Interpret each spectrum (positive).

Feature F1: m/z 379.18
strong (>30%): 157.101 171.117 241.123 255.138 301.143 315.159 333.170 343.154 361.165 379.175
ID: Likely calcium adduct ion: CaC16H34NO4Cl+. Eluted at 405 s.

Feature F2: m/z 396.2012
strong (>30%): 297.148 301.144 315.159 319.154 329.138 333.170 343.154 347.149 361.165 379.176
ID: No confident formula. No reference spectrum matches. Eluted at 409 s.

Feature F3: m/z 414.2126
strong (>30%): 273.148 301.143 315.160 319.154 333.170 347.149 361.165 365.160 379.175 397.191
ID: No confident formula. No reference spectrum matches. Eluted at 409 s.

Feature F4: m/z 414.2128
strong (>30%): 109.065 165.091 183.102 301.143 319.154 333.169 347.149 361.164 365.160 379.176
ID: Fragments with one fitting formula: 109.065 C7H9O+. No confident formula. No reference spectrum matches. Eluted at 417 s.

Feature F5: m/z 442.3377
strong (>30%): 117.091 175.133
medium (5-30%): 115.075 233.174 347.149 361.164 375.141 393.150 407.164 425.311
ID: Fragments with one fitting formula: 117.091 C6H13O2+, 115.075 C6H11O2+. No confident formula. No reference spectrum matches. Eluted at 420 s.

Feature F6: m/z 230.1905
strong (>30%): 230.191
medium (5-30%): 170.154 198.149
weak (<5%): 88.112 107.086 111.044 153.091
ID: No confident formula. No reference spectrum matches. Eluted at 426 s.

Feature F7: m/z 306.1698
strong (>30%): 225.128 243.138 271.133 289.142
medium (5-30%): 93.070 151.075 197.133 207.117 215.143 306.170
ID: Fragments with one fitting formula: 93.070 C7H9+. No confident formula. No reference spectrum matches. Eluted at 427 s.

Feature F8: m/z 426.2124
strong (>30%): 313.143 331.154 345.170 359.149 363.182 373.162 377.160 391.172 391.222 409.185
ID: No confident formula. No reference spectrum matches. Eluted at 437 s.

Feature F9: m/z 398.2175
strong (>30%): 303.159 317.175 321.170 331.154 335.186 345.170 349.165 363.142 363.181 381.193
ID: No confident formula. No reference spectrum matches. Eluted at 439 s.

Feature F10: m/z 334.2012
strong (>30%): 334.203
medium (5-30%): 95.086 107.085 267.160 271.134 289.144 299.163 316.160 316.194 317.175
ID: Fragments with one fitting formula: 107.085 C8H11+, 95.086 C7H11+. No confident formula. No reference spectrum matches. Eluted at 439 s.

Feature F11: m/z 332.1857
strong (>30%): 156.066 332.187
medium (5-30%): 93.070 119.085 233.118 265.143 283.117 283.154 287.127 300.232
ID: Fragments with one fitting formula: 156.066 C7H10NO3+, 119.085 C9H11+, 93.070 C7H9+. No confident formula. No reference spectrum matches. Eluted at 448 s.

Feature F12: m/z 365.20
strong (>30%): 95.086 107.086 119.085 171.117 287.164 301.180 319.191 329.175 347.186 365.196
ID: Likely calcium adduct ion: CaC16H36NO3Cl+. Eluted at 454 s.

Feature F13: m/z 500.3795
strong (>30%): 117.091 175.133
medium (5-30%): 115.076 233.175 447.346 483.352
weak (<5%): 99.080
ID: Fragments with one fitting formula: 117.091 C6H13O2+, 115.076 C6H11O2+. No confident formula. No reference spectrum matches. Eluted at 464 s.

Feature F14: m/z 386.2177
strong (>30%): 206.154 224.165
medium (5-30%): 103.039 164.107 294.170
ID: Fragments with one fitting formula: 164.107 C10H14NO+, 103.039 C4H7O3+. No confident formula. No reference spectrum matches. Eluted at 477 s.

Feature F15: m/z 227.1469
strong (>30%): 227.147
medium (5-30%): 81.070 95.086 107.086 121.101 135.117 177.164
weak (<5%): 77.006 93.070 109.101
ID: Fragments with one fitting formula: 135.117 C10H15+, 121.101 C9H13+, 109.101 C8H13+, 107.086 C8H11+, 95.086 C7H11+, 93.070 C7H9+, 81.070 C6H9+. No confident formula. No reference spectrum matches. Eluted at 516 s.

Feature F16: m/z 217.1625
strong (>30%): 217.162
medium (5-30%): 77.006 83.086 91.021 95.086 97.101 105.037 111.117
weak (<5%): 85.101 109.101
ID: Fragments with one fitting formula: 111.117 C8H15+, 97.101 C7H13+, 85.101 C6H13+, 83.086 C6H11+. No confident formula. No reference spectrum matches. Eluted at 551 s.

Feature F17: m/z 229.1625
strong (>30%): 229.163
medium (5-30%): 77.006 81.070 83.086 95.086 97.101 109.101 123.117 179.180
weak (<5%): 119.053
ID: Fragments with one fitting formula: 123.117 C9H15+, 109.101 C8H13+, 97.101 C7H13+, 95.086 C7H11+, 83.086 C6H11+, 81.070 C6H9+. No confident formula. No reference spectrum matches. Eluted at 555 s.

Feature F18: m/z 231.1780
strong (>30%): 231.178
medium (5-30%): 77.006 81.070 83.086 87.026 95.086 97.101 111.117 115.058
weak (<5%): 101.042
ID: Fragments with one fitting formula: 111.117 C8H15+, 97.101 C7H13+, 83.086 C6H11+. No confident formula. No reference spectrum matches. Eluted at 595 s.

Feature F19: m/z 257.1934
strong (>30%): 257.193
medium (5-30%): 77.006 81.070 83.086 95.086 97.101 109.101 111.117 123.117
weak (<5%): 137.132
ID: Fragments with one fitting formula: 137.132 C10H17+, 123.117 C9H15+, 111.117 C8H15+, 109.101 C8H13+, 97.101 C7H13+, 95.086 C7H11+, 83.086 C6H11+, 81.070 C6H9+. No confident formula. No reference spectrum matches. Eluted at 609 s.

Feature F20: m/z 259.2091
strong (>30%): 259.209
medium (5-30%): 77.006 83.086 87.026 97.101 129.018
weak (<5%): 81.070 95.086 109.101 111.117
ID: Fragments with one fitting formula: 111.117 C8H15+, 97.101 C7H13+, 83.086 C6H11+. No confident formula. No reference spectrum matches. Eluted at 636 s.

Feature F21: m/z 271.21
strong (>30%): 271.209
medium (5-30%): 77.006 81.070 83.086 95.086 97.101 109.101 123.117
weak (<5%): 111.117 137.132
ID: Fragments with one fitting formula: 137.132 C10H17+, 123.117 C9H15+, 111.117 C8H15+, 109.101 C8H13+, 97.101 C7H13+, 95.086 C7H11+, 83.086 C6H11+, 81.070 C6H9+. No confident formula. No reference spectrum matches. Eluted at 636 s.

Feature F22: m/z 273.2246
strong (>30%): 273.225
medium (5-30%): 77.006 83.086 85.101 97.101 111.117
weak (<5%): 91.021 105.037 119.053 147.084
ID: Fragments with one fitting formula: 111.117 C8H15+, 97.101 C7H13+, 85.101 C6H13+, 83.086 C6H11+. No confident formula. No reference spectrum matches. Eluted at 641 s.

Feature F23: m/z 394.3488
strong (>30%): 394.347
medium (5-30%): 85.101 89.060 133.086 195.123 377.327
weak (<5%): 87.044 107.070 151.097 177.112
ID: Fragments with one fitting formula: 151.097 C6H15O4+, 133.086 C6H13O3+, 107.070 C4H11O3+, 89.060 C4H9O2+, 87.044 C4H7O2+, 85.101 C6H13+. Often a marker: 133.086 (polyethylene glycol unit), 89.060 (polyethylene glycol unit); isomers are possible. No confident formula. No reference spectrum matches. Eluted at 649 s.

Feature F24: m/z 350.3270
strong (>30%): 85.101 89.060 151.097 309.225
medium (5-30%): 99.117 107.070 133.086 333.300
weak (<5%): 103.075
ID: Fragments with one fitting formula: 151.097 C6H15O4+, 133.086 C6H13O3+, 107.070 C4H11O3+, 99.117 C7H15+, 89.060 C4H9O2+, 85.101 C6H13+. Often a marker: 133.086 (polyethylene glycol unit), 89.060 (polyethylene glycol unit); isomers are possible. No confident formula. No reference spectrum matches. Eluted at 649 s.

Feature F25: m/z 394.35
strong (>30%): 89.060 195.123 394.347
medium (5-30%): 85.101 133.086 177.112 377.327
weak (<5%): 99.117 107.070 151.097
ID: Fragments with one fitting formula: 133.086 C6H13O3+, 107.070 C4H11O3+, 89.060 C4H9O2+, 85.101 C6H13+. Often a marker: 133.086 (polyethylene glycol unit), 89.060 (polyethylene glycol unit); isomers are possible. No confident formula. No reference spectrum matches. Eluted at 650 s.

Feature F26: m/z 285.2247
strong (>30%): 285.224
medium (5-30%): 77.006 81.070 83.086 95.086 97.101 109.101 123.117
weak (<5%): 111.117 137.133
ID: Fragments with one fitting formula: 137.133 C10H17+, 123.117 C9H15+, 111.117 C8H15+, 109.101 C8H13+, 97.101 C7H13+, 95.086 C7H11+, 83.086 C6H11+, 81.070 C6H9+. No confident formula. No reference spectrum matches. Eluted at 651 s.

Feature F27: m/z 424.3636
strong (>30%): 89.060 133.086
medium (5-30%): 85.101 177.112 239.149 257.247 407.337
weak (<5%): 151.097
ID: Fragments with one fitting formula: 133.086 C6H13O3+, 89.060 C4H9O2+, 85.101 C6H13+. Often a marker: 133.086 (polyethylene glycol unit), 89.060 (polyethylene glycol unit); isomers are possible. No confident formula. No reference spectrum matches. Eluted at 654 s.

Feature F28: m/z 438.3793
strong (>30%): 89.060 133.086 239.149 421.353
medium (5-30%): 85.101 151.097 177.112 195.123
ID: Fragments with one fitting formula: 133.086 C6H13O3+, 89.060 C4H9O2+, 85.101 C6H13+. Often a marker: 133.086 (polyethylene glycol unit), 89.060 (polyethylene glycol unit); isomers are possible. No confident formula. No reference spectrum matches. Eluted at 655 s.

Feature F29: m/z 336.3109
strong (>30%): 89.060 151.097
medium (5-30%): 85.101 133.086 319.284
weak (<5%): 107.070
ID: Fragments with one fitting formula: 151.097 C6H15O4+, 133.086 C6H13O3+, 89.060 C4H9O2+, 85.101 C6H13+. Often a marker: 133.086 (polyethylene glycol unit), 89.060 (polyethylene glycol unit); isomers are possible. No confident formula. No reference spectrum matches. Eluted at 655 s.

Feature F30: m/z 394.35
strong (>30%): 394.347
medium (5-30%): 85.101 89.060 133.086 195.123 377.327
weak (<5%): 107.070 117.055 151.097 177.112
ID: Fragments with one fitting formula: 133.086 C6H13O3+, 107.070 C4H11O3+, 89.060 C4H9O2+, 85.101 C6H13+. Often a marker: 133.086 (polyethylene glycol unit), 89.060 (polyethylene glycol unit); isomers are possible. No confident formula. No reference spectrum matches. Eluted at 658 s.

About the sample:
Source given for the study: environmental samples
Instrument: Q Exactive
Preparation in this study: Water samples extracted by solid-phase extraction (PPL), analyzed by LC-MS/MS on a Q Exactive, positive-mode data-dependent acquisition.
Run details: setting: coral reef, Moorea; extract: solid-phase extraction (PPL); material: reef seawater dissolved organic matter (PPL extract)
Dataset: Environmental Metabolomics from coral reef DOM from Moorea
